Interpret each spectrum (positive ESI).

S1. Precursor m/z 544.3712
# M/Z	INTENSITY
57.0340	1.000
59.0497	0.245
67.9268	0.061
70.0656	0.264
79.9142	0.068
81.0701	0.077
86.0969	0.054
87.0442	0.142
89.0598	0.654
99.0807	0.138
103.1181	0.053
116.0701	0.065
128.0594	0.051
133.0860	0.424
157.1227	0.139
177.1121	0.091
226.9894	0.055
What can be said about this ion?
By mass alone: 157.1227 C9H17O2+, 133.0860 C6H13O3+, 116.0701 C5H10NO2+, 99.0807 C6H11O+, 89.0598 C4H9O2+, 87.0442 C4H7O2+, 86.0969 C5H12N+, 81.0701 C6H9+, 70.0656 C4H8N+, 59.0497 C3H7O+, 57.0340 C3H5O+. Ranked ion formulas (unconfirmed): C25H54NO11+ (83% of fragment height). Observed at 497 s.

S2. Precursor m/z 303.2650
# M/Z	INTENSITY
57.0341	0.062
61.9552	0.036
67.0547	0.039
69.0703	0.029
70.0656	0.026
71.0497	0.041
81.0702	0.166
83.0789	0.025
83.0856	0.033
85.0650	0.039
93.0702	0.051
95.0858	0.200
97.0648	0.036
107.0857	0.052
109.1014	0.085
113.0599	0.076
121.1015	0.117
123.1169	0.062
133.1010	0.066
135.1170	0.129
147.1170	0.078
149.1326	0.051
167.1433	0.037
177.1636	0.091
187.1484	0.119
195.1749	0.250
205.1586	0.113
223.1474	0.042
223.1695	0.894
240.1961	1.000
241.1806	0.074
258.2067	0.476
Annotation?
Mass differences fit C2H7N to 258.2067. By mass alone: 123.1169 C9H15+, 109.1014 C8H13+, 95.0858 C7H11+, 93.0702 C7H9+, 81.0702 C6H9+, 57.0341 C3H5O+. Ranked ion formulas (unconfirmed): C16H35N2O3+ (76% of fragment height). Observed at 509 s.

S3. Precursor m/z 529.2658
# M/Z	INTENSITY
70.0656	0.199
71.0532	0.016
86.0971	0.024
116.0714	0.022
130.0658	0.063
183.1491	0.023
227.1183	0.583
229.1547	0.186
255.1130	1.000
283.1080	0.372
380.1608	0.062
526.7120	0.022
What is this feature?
Best ion formula, uncertain: C27H37N4O7+. This ion alone may not settle the call. Observed at 512 s.
Peaks: 70.0656 = C4H8N+ | 130.0658 = C9H8N+ | 227.1183 = C14H15N2O+ | 229.1547 = C11H21N2O3+ | 255.1130 = C15H15N2O2+ | 283.1080 = C16H15N2O3+ | 380.1608 = C21H22N3O4+ loss of C6H15NO3

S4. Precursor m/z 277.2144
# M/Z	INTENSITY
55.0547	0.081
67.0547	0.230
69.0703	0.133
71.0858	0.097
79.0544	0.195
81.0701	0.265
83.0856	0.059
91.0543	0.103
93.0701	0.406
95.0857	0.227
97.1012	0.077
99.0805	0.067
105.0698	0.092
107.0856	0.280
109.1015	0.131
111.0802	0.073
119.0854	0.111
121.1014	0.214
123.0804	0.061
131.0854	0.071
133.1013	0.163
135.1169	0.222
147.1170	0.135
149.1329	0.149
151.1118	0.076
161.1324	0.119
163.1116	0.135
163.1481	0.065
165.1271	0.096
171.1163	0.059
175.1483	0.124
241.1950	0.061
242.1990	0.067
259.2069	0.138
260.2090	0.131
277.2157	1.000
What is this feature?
By mass alone: 163.1481 C12H19+, 163.1116 C11H15O+, 161.1324 C12H17+, 151.1118 C10H15O+, 135.1169 C10H15+, 133.1013 C10H13+, 131.0854 C10H11+, 123.0804 C8H11O+, 119.0854 C9H11+, 111.0802 C7H11O+, 109.1015 C8H13+, 107.0856 C8H11+, 105.0698 C8H9+, 99.0805 C6H11O+, 97.1012 C7H13+, 95.0857 C7H11+, 91.0543 C7H7+, 83.0856 C6H11+, 81.0701 C6H9+, 71.0858 C5H11+, 69.0703 C5H9+, 67.0547 C5H7+, 55.0547 C4H7+. Ranked ion formulas (unconfirmed): C16H30NaO2+ (83% of fragment height). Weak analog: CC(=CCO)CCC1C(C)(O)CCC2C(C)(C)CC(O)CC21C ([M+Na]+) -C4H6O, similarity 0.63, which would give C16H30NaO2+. Observed at 498 s.

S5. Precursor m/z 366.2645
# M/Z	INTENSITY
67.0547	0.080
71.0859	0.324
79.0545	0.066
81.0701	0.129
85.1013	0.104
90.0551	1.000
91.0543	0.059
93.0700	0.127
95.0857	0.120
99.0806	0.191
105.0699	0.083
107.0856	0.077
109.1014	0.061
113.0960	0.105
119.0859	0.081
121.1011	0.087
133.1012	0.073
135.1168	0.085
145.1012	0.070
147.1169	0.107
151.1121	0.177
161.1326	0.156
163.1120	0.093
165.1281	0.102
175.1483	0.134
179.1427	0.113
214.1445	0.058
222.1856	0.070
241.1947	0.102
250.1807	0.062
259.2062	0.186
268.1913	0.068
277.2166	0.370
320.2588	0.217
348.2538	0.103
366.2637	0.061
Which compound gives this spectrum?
A weak lead: FA 18:3;O amide of alanine, C21H35NO4, [M+H]+. Observed at 513 s.
Peaks: 67.0547 = C5H7+ | 71.0859 = C5H11+ | 79.0545 = C6H7+ | 81.0701 = C6H9+ | 85.1013 = C6H13+ | 90.0551 = C3H8NO2+ | 91.0543 = C7H7+ | 93.0700 = C7H9+ | 95.0857 = C7H11+ | 99.0806 = C6H11O+ | 105.0699 = C8H9+ | 107.0856 = C8H11+ | 109.1014 = C8H13+ | 113.0960 = C7H13O+ | 119.0859 = C9H11+ | 121.1011 = C9H13+ | 133.1012 = C10H13+ | 135.1168 = C10H15+ | 145.1012 = C11H13+ | 147.1169 = C11H15+ | 151.1121 = C10H15O+ | 161.1326 = C12H17+ | 163.1120 = C11H15O+ | 165.1281 = C11H17O+ | 175.1483 = C13H19+ loss of C8H17NO4 | 179.1427 = C12H19O+ loss of C9H17NO3 | 214.1445 = C11H20NO3+ loss of C10H16O | 222.1856 = C14H24NO+ loss of C7H12O3 | 241.1947 = C18H25+ loss of C3H11NO4 | 250.1807 = C15H24NO2+ loss of C6H12O2 | 259.2062 = C18H27O+ loss of C3H9NO3 | 268.1913 = C15H26NO3+ loss of C6H10O | 277.2166 = C18H29O2+ loss of C3H7NO2 | 320.2588 = C20H34NO2+ loss of CH2O2 | 348.2538 = C21H34NO3+ loss of H2O | 366.2637 = C21H36NO4+ (precursor)

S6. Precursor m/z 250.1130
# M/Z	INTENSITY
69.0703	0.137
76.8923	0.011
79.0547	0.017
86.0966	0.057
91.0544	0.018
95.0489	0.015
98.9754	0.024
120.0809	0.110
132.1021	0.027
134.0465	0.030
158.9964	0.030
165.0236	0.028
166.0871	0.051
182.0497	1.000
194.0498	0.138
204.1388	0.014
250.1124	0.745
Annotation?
[M+H]+ of C11H15N5S; best candidate, uncertain: N-(3-methylbut-2-enyl)-2-methylsulfanyl-7H-purin-6-amine, CSc1nc(NCC=C(C)C)c2[nH]cnc2n1. Observed at 527 s.
Peaks: 69.0703 = C5H9+ loss of C6H7N5S | 86.0966 = C5H12N+ loss of C6H4N4S | 120.0809 = C8H10N+ loss of C3H6N4S | 182.0497 = C6H8N5S+ loss of C5H8 | 194.0498 = C7H8N5S+ loss of C4H8 | 250.1124 = C11H16N5S+ (precursor)
Structure candidates for C11H15N5S [M+H]+, most likely first: N-(3-methylbut-2-enyl)-2-methylsulfanyl-7H-purin-6-amine, CSc1nc(NCC=C(C)C)c2[nH]cnc2n1 0.60 | something else 0.40

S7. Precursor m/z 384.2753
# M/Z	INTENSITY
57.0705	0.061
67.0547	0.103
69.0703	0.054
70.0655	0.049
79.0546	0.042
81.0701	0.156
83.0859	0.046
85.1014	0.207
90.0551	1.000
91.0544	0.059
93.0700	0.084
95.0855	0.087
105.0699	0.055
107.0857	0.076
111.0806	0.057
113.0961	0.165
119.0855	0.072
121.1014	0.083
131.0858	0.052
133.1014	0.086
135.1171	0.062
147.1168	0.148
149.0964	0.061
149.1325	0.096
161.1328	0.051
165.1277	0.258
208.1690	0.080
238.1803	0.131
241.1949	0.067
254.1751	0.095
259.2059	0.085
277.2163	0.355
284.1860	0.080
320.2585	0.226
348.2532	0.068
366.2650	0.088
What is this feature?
Likely formula C21H37NO5 ([M+H]+, ion C21H38NO5+). Likely class: Carboxylic acids and derivatives. Observed at 512 s.
Peaks: 57.0705 = C4H9+ | 67.0547 = C5H7+ | 69.0703 = C5H9+ | 70.0655 = C4H8N+ | 79.0546 = C6H7+ | 81.0701 = C6H9+ | 83.0859 = C6H11+ | 85.1014 = C6H13+ | 90.0551 = C3H8NO2+ | 91.0544 = C7H7+ | 93.0700 = C7H9+ | 95.0855 = C7H11+ | 105.0699 = C8H9+ | 107.0857 = C8H11+ | 111.0806 = C7H11O+ | 113.0961 = C7H13O+ | 119.0855 = C9H11+ | 121.1014 = C9H13+ | 131.0858 = C10H11+ | 133.1014 = C10H13+ | 135.1171 = C10H15+ | 147.1168 = C11H15+ | 149.0964 = C10H13O+ | 149.1325 = C11H17+ | 161.1328 = C12H17+ | 165.1277 = C11H17O+ | 208.1690 = C13H22NO+ loss of C8H16O4 | 238.1803 = C14H24NO2+ loss of C7H14O3 | 241.1949 = C18H25+ loss of C3H13NO5 | 254.1751 = C14H24NO3+ loss of C7H14O2 | 259.2059 = C18H27O+ loss of C3H11NO4 | 277.2163 = C18H29O2+ loss of C3H9NO3 | 284.1860 = C15H26NO4+ loss of C6H12O | 320.2585 = C20H34NO2+ loss of CH2O2 + H2O | 348.2532 = C21H34NO3+ loss of 2 H2O | 366.2650 = C21H36NO4+ loss of H2O

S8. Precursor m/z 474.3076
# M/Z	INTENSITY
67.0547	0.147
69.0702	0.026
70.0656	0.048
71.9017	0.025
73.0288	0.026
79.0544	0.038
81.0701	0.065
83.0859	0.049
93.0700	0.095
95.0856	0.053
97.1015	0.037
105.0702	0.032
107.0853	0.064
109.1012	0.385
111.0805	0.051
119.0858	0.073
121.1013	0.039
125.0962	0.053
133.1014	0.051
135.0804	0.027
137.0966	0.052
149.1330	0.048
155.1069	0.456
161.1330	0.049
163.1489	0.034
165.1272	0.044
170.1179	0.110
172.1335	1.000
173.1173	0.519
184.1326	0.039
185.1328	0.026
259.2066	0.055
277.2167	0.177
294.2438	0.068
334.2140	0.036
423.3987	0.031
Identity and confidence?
Ranked ion formulas (unconfirmed): C24H44NO8+ (100% of fragment height). Assuming C24H44NO8+: assigned ions: 294.2438 C18H32NO2+, 277.2167 C18H29O2+, 259.2066 C18H27O+, 173.1173 C9H17O3+, 172.1335 C9H18NO2+, 170.1179 C9H16NO2+, 165.1272 C11H17O+, 161.1330 C12H17+, 155.1069 C9H15O2+, 149.1330 C11H17+, 137.0966 C9H13O+, 133.1014 C10H13+, 125.0962 C8H13O+, 119.0858 C9H11+, 111.0805 C7H11O+, 109.1012 C8H13+, 107.0853 C8H11+, 95.0856 C7H11+, 93.0700 C7H9+, 83.0859 C6H11+, 81.0701 C6H9+, 67.0547 C5H7+. Observed at 522 s.

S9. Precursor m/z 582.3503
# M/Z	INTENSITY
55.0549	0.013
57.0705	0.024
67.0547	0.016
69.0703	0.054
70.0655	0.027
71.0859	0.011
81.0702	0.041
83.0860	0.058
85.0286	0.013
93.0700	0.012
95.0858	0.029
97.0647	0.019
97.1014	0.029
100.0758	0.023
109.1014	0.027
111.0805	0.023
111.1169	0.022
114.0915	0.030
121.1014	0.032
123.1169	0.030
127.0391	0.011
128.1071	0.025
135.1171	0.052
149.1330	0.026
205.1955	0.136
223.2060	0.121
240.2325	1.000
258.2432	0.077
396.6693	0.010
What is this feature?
By mass alone: 135.1171 C10H15+, 83.0860 C6H11+, 69.0703 C5H9+. Ranked ion formulas (unconfirmed): C27H52NO12+ (100% of fragment height). Observed at 511 s.

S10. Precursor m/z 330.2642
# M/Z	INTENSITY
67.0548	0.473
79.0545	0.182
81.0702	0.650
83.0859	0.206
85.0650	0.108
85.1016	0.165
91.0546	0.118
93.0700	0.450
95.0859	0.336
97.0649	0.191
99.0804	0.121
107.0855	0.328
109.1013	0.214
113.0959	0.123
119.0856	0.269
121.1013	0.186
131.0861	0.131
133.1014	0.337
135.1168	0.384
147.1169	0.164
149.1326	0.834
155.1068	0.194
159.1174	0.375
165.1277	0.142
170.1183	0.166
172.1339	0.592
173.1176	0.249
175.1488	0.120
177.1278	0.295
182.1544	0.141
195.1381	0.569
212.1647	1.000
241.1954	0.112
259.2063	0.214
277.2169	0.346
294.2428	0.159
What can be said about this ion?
Best ion formula, uncertain: C18H36NO4+. Observed at 495 s.
Peaks: 67.0548 = C5H7+ | 79.0545 = C6H7+ | 81.0702 = C6H9+ | 83.0859 = C6H11+ | 85.0650 = C5H9O+ | 85.1016 = C6H13+ | 91.0546 = C7H7+ | 93.0700 = C7H9+ | 95.0859 = C7H11+ | 97.0649 = C6H9O+ | 99.0804 = C6H11O+ | 107.0855 = C8H11+ | 109.1013 = C8H13+ | 113.0959 = C7H13O+ | 119.0856 = C9H11+ | 121.1013 = C9H13+ | 131.0861 = C10H11+ loss of C8H25NO4 | 133.1014 = C10H13+ loss of C8H23NO4 | 135.1168 = C10H15+ loss of C8H21NO4 | 147.1169 = C11H15+ loss of C7H21NO4 | 149.1326 = C11H17+ loss of C7H19NO4 | 155.1068 = C9H15O2+ loss of C9H21NO2 | 159.1174 = C12H15+ loss of C6H21NO4 | 165.1277 = C11H17O+ loss of C7H19NO3 | 170.1183 = C9H16NO2+ loss of C9H20O2 | 172.1339 = C9H18NO2+ loss of C9H18O2 | 173.1176 = C9H17O3+ loss of C9H19NO | 175.1488 = C13H19+ loss of C5H17NO4 | 177.1278 = C12H17O+ loss of C6H19NO3 | 182.1544 = C11H20NO+ loss of C7H16O3 | 212.1647 = C12H22NO2+ loss of C6H14O2 | 241.1954 = C18H25+ loss of H11NO4 | 259.2063 = C18H27O+ loss of H9NO3 | 277.2169 = C18H29O2+ loss of 2 H2O + NH3 | 294.2428 = C18H32NO2+ loss of 2 H2O

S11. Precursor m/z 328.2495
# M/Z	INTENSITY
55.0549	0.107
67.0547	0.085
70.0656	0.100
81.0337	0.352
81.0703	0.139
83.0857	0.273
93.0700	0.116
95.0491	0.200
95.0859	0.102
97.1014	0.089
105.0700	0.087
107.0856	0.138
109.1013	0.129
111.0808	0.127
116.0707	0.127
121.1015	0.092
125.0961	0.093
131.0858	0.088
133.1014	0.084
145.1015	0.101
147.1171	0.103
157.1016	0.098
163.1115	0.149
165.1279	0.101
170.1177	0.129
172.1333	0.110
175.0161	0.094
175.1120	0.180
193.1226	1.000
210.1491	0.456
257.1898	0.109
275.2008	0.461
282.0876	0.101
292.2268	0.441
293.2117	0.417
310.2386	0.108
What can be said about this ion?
Best ion formula, uncertain: C18H34NO4+. Observed at 528 s.
Peaks: 55.0549 = C4H7+ | 67.0547 = C5H7+ | 81.0337 = C5H5O+ | 81.0703 = C6H9+ | 83.0857 = C6H11+ | 93.0700 = C7H9+ | 95.0491 = C6H7O+ | 95.0859 = C7H11+ | 97.1014 = C7H13+ | 105.0700 = C8H9+ | 107.0856 = C8H11+ | 109.1013 = C8H13+ | 111.0808 = C7H11O+ | 121.1015 = C9H13+ | 125.0961 = C8H13O+ | 131.0858 = C10H11+ loss of C8H23NO4 | 133.1014 = C10H13+ loss of C8H21NO4 | 145.1015 = C11H13+ loss of C7H21NO4 | 147.1171 = C11H15+ loss of C7H19NO4 | 157.1016 = C12H13+ loss of C6H21NO4 | 163.1115 = C11H15O+ loss of C7H19NO3 | 165.1279 = C11H17O+ loss of C7H17NO3 | 170.1177 = C9H16NO2+ loss of C9H18O2 | 172.1333 = C9H18NO2+ loss of C9H16O2 | 175.1120 = C12H15O+ loss of C6H19NO3 | 210.1491 = C12H20NO2+ loss of C6H14O2 | 257.1898 = C18H25O+ loss of H9NO3 | 275.2008 = C18H27O2+ loss of 2 H2O + NH3 | 292.2268 = C18H30NO2+ loss of 2 H2O | 293.2117 = C18H29O3+ loss of H2O + NH3 | 310.2386 = C18H32NO3+ loss of H2O

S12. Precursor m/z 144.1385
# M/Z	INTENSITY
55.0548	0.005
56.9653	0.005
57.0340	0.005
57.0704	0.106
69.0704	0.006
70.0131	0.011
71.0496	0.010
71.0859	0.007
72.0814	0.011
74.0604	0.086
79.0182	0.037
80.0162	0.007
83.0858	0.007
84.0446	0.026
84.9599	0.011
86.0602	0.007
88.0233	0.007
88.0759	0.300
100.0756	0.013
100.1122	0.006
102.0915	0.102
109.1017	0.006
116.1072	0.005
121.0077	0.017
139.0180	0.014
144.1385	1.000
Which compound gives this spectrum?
Likely formula C8H17NO ([M+H]+, ion C8H18NO+). A better scan would help confirm this. Observed at 510 s.
Peaks: 57.0704 = C4H9+ loss of C4H9NO | 74.0604 = C3H8NO+ loss of C5H10 | 88.0759 = C4H10NO+ loss of C4H8 | 100.0756 = C5H10NO+ loss of C3H8 | 102.0915 = C5H12NO+ loss of C3H6 | 144.1385 = C8H18NO+ (precursor)
Structure candidates for C8H17NO [M+H]+, most likely first: Octanamide, CCCCCCCC(N)=O 0.44 | something else 0.56

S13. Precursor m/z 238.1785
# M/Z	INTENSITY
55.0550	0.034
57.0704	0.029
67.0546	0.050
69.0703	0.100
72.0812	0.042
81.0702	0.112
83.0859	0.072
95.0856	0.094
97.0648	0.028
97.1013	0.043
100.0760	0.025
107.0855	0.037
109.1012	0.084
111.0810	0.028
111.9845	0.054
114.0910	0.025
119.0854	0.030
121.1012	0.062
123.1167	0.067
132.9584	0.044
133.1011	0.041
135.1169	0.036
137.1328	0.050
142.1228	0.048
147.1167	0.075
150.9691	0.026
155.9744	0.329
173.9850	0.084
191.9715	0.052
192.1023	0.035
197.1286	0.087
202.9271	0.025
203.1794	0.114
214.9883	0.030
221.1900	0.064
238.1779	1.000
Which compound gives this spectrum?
Best ion formula, uncertain: C12H25NNaO2+. This ion alone may not settle the call. Observed at 500 s.
Peaks: 55.0550 = C4H7+ loss of C8H18NNaO2 | 57.0704 = C4H9+ loss of C8H16NNaO2 | 67.0546 = C5H7+ loss of C7H18NNaO2 | 69.0703 = C5H9+ loss of C7H16NNaO2 | 72.0812 = C4H10N+ loss of C8H15NaO2 | 81.0702 = C6H9+ loss of C6H16NNaO2 | 83.0859 = C6H11+ loss of C6H14NNaO2 | 95.0856 = C7H11+ loss of C5H14NNaO2 | 97.0648 = C6H9O+ loss of C6H16NNaO | 97.1013 = C7H13+ loss of C5H12NNaO2 | 100.0760 = C5H10NO+ loss of C7H15NaO | 107.0855 = C8H11+ loss of C4H14NNaO2 | 109.1012 = C8H13+ loss of C4H12NNaO2 | 111.0810 = C7H11O+ loss of C5H14NNaO | 114.0910 = C6H12NO+ loss of C6H13NaO | 119.0854 = C9H11+ loss of C3H14NNaO2 | 121.1012 = C9H13+ loss of C3H12NNaO2 | 123.1167 = C9H15+ loss of C3H10NNaO2 | 133.1011 = C10H13+ loss of C2H12NNaO2 | 135.1169 = C10H15+ loss of C2H10NNaO2 | 137.1328 = C10H17+ loss of C2H8NNaO2 | 142.1228 = C8H16NO+ loss of C4H9NaO | 147.1167 = C11H15+ loss of CH10NNaO2 | 238.1779 = C12H25NNaO2+ (precursor)

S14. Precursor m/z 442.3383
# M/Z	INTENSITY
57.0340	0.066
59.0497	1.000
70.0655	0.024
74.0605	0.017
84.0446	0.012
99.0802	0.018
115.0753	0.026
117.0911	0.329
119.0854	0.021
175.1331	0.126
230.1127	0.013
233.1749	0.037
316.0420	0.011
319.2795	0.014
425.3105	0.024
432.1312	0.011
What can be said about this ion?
Likely PPG (7), CC(O)COC(C)COC(C)COC(C)COC(C)COC(C)COC(C)CO (C21H44O8, [M+NH4]+). Likely class: Organooxygen compounds. Observed at 509 s.
Peaks: 57.0340 = C3H5O+ | 59.0497 = C3H7O+ | 117.0911 = C6H13O2+ | 175.1331 = C9H19O3+
Structure candidates for C21H44O8 [M+NH4]+, most likely first: PPG (7), CC(O)COC(C)COC(C)COC(C)COC(C)COC(C)COC(C)CO 0.86 | CC(O)COCC(C)OCC(C)OCC(C)OCC(C)OCC(C)OCC(C)O 0.03 | something else 0.11

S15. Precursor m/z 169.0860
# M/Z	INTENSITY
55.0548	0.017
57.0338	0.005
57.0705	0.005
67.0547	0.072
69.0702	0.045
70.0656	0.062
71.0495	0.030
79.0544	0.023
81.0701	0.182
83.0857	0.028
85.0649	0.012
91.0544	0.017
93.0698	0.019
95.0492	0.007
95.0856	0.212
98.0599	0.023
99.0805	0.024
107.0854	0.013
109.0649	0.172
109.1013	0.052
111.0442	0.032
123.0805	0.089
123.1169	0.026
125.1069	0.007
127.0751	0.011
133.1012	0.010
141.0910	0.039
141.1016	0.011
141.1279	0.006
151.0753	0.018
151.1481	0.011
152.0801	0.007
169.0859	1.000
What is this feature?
Mass differences fit CO to 141.0910, CH2O2 to 123.0805, C2H4O2 to 109.0649, C2H2O3 to 95.0856. By mass alone: 141.0910 C8H13O2+, 127.0751 C7H11O2+, 123.0805 C8H11O+, 111.0442 C6H7O2+, 109.1013 C8H13+, 109.0649 C7H9O+, 107.0854 C8H11+, 99.0805 C6H11O+, 98.0599 C5H8NO+, 95.0856 C7H11+, 93.0698 C7H9+, 91.0544 C7H7+, 85.0649 C5H9O+, 83.0857 C6H11+, 81.0701 C6H9+, 79.0544 C6H7+, 71.0495 C4H7O+, 69.0702 C5H9+, 67.0547 C5H7+, 55.0548 C4H7+. Observed at 501 s.

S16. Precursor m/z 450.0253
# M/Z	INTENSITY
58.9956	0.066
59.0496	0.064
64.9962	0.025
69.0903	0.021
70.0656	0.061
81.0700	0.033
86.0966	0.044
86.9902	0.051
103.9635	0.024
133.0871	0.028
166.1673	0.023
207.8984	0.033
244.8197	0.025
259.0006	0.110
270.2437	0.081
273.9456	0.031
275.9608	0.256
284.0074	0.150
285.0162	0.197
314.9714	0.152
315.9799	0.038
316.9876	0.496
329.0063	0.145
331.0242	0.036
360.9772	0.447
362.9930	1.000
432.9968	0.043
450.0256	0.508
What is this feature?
Best ion formula, uncertain: C18H16N3O5S3+. Observed at 499 s.
Peaks: 58.9956 = C2H3S+ | 59.0496 = C3H7O+ | 70.0656 = C4H8N+ | 86.9902 = C3H3OS+ | 285.0162 = C14H9N2OS2+ loss of C4H7NO4S | 316.9876 = C14H9N2OS3+ loss of C4H7NO4 | 329.0063 = C15H9N2O3S2+ loss of C3H7NO2S | 360.9772 = C15H9N2O3S3+ loss of C3H7NO2 | 362.9930 = C15H11N2O3S3+ loss of C3H5NO2 | 450.0256 = C18H16N3O5S3+ (precursor)

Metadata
Organism: Bacteroides thetaiotaomicron
MS platform: Q Exactive
Medium: PSB
Time: 72 h
Strain: VPI-5482
Treatment: Buns extract
Method: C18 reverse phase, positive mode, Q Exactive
Extract: C18 SPE, methanol-water (1:1)
Project: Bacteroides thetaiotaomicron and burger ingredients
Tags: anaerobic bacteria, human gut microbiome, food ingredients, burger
